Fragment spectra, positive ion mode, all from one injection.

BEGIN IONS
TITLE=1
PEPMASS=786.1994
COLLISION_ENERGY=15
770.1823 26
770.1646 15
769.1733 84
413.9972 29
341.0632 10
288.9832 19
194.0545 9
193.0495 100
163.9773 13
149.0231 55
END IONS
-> C40H36NO16+; most likely C40H32O16 as [M+NH4]+. No structure assigned. (p = 0.80). Retention time: 8.6 min.
Ranked candidates for C40H32O16 [M+NH4]+: O=C1OCCOC(=O)c2ccc(cc2)C(=O)OCCOC(=O)c2ccc(cc2)C(=O)OCCOC(=O)c2ccc(cc2)C(=O)OCCOC(=O)c2ccc1cc2, p=52% | none of these, p=48%
Peak assignments: 288.9832: C9H5O11+ | 769.1733: C40H33O16+ | 770.1823: C40H34O16+•

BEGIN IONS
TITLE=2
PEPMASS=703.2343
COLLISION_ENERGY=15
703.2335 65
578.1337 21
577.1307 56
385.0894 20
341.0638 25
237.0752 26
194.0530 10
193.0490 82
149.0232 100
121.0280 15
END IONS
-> Unassigned. Retention time: 15.4 min.

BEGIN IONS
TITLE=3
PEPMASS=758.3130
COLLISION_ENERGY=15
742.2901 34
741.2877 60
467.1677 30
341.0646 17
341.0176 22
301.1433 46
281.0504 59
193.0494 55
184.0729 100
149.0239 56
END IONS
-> Precursor loses NH3 to 741.2877. Retention time: 5.4 min.

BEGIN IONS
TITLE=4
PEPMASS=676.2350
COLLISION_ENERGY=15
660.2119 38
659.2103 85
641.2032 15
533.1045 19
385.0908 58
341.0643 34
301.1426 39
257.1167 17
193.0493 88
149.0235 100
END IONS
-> Precursor loses NH3 to 659.2103, H2O + NH3 to 641.2032. Retention time: 1.6 min.

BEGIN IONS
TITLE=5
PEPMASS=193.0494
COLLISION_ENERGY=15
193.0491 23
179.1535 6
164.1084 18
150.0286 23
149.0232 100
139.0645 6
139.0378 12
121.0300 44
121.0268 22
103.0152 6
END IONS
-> Ion formula probably C10H9O4+. This spectrum alone may not be enough to confirm it. Retention time: 16.6 min.

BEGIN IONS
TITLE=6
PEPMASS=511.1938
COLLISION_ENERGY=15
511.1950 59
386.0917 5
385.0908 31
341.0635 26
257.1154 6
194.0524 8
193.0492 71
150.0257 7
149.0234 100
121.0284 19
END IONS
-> No confident match or formula. Retention time: 16.7 min.

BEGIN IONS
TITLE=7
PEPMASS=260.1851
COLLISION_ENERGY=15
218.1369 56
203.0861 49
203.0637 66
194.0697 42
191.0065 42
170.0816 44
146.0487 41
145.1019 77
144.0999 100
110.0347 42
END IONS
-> Unknown. Retention time: 5.3 min.

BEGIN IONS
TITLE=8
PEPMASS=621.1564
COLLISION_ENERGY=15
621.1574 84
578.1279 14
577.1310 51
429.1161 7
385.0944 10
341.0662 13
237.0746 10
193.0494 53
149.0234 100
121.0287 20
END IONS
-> [M+H]+ of C32H28O13; best candidate, uncertain: O=C1OCCOCCOC(=O)c2ccc(cc2)C(=O)OCCOC(=O)c2ccc(cc2)C(=O)OCCOC(=O)c2ccc1cc2. (p = 0.56). Retention time: 21.3 min.
Ranked candidates for C32H28O13 [M+H]+: O=C1OCCOCCOC(=O)c2ccc(cc2)C(=O)OCCOC(=O)c2ccc(cc2)C(=O)OCCOC(=O)c2ccc1cc2, p=56% | none of these, p=44%
Peak assignments: 341.0662: C18H13O7+ | 429.1161: C22H21O9+ | 621.1574: C32H29O13+ (precursor)

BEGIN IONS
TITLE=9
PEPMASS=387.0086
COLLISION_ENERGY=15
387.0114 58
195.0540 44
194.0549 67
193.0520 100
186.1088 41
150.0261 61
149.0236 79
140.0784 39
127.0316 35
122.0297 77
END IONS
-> No confident match or formula. Retention time: 11.8 min.

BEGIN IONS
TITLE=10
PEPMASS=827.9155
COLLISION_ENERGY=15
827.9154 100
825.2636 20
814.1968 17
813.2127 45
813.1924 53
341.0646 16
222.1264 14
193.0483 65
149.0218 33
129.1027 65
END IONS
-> Likely multiply charged ion. This ion alone may not settle the call. (p = 0.90) The spectrum may be mixed. Retention time: 14.6 min.

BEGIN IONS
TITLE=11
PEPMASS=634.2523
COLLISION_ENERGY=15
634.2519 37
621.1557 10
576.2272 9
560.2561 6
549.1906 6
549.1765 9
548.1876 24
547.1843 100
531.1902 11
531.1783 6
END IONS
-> Formula candidates: C37H36N3O7+ (score 0.09, explains 78%). Retention time: 2.7 min.

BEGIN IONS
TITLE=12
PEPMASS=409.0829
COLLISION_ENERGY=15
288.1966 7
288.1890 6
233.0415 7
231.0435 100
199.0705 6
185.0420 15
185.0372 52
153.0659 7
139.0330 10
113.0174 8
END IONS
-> Fragments with one fitting formula: 153.0659 C7H9N2O2+. Retention time: 12.8 min.

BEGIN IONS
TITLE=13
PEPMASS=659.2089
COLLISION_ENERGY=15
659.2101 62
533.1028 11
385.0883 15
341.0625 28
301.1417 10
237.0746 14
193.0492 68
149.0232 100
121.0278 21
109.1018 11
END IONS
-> Fragments with one fitting formula: 109.1018 C8H13+. Retention time: 11.6 min.

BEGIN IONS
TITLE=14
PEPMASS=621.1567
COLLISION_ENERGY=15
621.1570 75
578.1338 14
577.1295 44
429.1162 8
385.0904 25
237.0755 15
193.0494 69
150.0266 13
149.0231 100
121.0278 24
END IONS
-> [M+H]+ of C32H28O13; best candidate, uncertain: O=C1OCCOCCOC(=O)c2ccc(cc2)C(=O)OCCOC(=O)c2ccc(cc2)C(=O)OCCOC(=O)c2ccc1cc2. (p = 0.56). Retention time: 13.1 min.
Ranked candidates for C32H28O13 [M+H]+: O=C1OCCOCCOC(=O)c2ccc(cc2)C(=O)OCCOC(=O)c2ccc(cc2)C(=O)OCCOC(=O)c2ccc1cc2, p=56% | none of these, p=44%
Peak assignments: 237.0755: C12H13O5+ | 385.0904: C20H17O8+ | 429.1162: C22H21O9+ | 621.1570: C32H29O13+ (precursor)

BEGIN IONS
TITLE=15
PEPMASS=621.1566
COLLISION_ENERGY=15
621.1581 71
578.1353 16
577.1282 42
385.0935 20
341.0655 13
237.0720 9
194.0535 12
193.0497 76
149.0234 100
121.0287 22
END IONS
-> [M+H]+ of C32H28O13; best candidate, uncertain: O=C1OCCOCCOC(=O)c2ccc(cc2)C(=O)OCCOC(=O)c2ccc(cc2)C(=O)OCCOC(=O)c2ccc1cc2. (p = 0.57). Retention time: 14.3 min.
Ranked candidates for C32H28O13 [M+H]+: O=C1OCCOCCOC(=O)c2ccc(cc2)C(=O)OCCOC(=O)c2ccc(cc2)C(=O)OCCOC(=O)c2ccc1cc2, p=57% | none of these, p=43%
Peak assignments: 341.0655: C18H13O7+ | 385.0935: C20H17O8+ | 621.1581: C32H29O13+ (precursor)

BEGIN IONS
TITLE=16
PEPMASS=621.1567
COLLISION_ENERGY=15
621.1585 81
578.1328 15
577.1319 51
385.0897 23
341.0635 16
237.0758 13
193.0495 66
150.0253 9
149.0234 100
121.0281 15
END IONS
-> [M+H]+ of C32H28O13; best candidate, uncertain: O=C1OCCOCCOC(=O)c2ccc(cc2)C(=O)OCCOC(=O)c2ccc(cc2)C(=O)OCCOC(=O)c2ccc1cc2. (p = 0.57). Retention time: 19.3 min.
Ranked candidates for C32H28O13 [M+H]+: O=C1OCCOCCOC(=O)c2ccc(cc2)C(=O)OCCOC(=O)c2ccc(cc2)C(=O)OCCOC(=O)c2ccc1cc2, p=57% | none of these, p=43%
Peak assignments: 237.0758: C12H13O5+ | 577.1319: C30H25O12+ | 621.1585: C32H29O13+ (precursor)

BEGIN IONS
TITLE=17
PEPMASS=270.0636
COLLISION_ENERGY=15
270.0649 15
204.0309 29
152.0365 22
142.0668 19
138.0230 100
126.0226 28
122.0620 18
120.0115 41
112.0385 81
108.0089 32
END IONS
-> Composition C8H16NO7S+; not identified further. This scan alone may not settle the call. Retention time: 9.8 min.

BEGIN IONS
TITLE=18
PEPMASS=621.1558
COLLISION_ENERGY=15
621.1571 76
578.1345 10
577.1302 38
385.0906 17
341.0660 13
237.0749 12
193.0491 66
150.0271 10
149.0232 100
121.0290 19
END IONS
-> [M+H]+ of C32H28O13; best candidate, uncertain: O=C1OCCOCCOC(=O)c2ccc(cc2)C(=O)OCCOC(=O)c2ccc(cc2)C(=O)OCCOC(=O)c2ccc1cc2. (p = 0.57). Retention time: 13.6 min.
Ranked candidates for C32H28O13 [M+H]+: O=C1OCCOCCOC(=O)c2ccc(cc2)C(=O)OCCOC(=O)c2ccc(cc2)C(=O)OCCOC(=O)c2ccc1cc2, p=57% | none of these, p=43%
Peak assignments: 237.0749: C12H13O5+ | 341.0660: C18H13O7+ | 385.0906: C20H17O8+ | 621.1571: C32H29O13+ (precursor)

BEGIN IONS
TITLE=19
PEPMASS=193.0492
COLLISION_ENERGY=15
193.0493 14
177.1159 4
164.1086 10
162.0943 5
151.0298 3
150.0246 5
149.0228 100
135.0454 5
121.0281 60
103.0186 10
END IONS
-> Ion formula probably C10H9O4+. This scan alone may not settle the call. (p = 0.75). Retention time: 16.3 min.

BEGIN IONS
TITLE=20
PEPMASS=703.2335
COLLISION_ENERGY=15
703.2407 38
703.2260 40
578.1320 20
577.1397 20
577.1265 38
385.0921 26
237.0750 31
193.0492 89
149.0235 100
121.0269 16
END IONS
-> Not annotated. The spectrum may be mixed. Retention time: 14.7 min.

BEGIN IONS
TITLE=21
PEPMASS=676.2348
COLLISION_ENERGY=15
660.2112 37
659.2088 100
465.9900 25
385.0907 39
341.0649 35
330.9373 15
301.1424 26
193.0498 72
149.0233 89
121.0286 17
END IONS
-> Formula candidates: C29H43NO15P+ (score 0.09, explains 82%). Retention time: 12.3 min.

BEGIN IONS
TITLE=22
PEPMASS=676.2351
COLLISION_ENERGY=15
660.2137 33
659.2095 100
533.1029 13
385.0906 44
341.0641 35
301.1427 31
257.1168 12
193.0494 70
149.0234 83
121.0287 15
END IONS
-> Precursor loses NH3 to 659.2095. Retention time: 16.0 min.

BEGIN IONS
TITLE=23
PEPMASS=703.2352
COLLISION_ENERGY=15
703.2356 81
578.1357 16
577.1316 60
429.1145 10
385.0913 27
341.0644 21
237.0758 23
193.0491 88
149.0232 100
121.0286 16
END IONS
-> No confident match or formula. Retention time: 16.3 min.

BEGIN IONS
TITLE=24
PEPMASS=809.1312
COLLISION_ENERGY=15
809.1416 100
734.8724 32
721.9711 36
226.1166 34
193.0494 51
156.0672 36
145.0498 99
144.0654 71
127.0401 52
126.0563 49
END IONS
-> Fragments with one fitting formula: 144.0654 C6H10NO3+. The spectrum may be mixed. Retention time: 14.9 min.

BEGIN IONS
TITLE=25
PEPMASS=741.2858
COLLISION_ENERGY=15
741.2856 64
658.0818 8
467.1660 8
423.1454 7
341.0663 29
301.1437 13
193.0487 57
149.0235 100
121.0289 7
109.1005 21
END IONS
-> Fragments with one fitting formula: 109.1005 C8H13+. The spectrum may be mixed. Retention time: 14.8 min.

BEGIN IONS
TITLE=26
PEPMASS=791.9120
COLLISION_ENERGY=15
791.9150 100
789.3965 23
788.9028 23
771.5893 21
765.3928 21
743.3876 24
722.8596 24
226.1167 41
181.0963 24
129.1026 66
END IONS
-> Fragments with one fitting formula: 129.1026 C6H13N2O+. The spectrum may be mixed. Retention time: 15.1 min.

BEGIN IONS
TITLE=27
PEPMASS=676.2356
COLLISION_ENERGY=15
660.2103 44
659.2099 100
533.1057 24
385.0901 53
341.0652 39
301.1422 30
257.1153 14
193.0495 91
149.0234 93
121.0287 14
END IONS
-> Unassigned. Retention time: 4.0 min.

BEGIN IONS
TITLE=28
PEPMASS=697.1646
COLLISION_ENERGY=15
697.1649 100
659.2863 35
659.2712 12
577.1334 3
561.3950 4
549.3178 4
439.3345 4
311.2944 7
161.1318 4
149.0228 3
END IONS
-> Fragments with one fitting formula: 161.1318 C12H17+. Retention time: 1.2 min.

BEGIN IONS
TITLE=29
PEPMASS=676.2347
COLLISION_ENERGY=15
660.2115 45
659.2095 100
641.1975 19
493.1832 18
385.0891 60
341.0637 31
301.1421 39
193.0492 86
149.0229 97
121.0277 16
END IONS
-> Precursor loses NH3 to 659.2095. Formula candidates: C31H38N3O14+ (score 0.10, explains 91%). Retention time: 21.3 min.

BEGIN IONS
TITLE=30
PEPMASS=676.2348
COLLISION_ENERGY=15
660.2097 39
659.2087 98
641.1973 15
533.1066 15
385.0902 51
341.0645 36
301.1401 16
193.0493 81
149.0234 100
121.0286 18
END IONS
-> Formula candidates: C28H42N3O14S+ (score 0.14, explains 93%). Retention time: 10.3 min.

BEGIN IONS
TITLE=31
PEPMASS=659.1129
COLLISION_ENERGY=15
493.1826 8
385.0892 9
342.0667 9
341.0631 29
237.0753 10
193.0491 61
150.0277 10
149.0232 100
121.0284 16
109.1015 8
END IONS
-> Fragments with one fitting formula: 109.1015 C8H13+. Formula candidates: C24H29N4O14P2+ (score 0.10, explains 100%). Retention time: 7.3 min.

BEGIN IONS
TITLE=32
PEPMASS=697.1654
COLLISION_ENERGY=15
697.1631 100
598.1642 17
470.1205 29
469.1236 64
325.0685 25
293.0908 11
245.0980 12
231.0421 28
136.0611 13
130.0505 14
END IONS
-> Fragments with one fitting formula: 130.0505 C5H8NO3+. Retention time: 11.9 min.

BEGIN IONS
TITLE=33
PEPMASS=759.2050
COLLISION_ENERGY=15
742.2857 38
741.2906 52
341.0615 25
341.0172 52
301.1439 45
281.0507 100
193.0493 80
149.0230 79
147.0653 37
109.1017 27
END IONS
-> Fragments with one fitting formula: 147.0653 C6H11O4+, 109.1017 C8H13+. Retention time: 0.3 min.

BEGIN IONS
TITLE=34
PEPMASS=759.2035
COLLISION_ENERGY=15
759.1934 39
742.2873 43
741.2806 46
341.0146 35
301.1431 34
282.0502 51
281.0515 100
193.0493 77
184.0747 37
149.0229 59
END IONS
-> No confident match or formula. Retention time: 8.5 min.

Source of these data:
Instrument: Waters SYNAPT G2-S
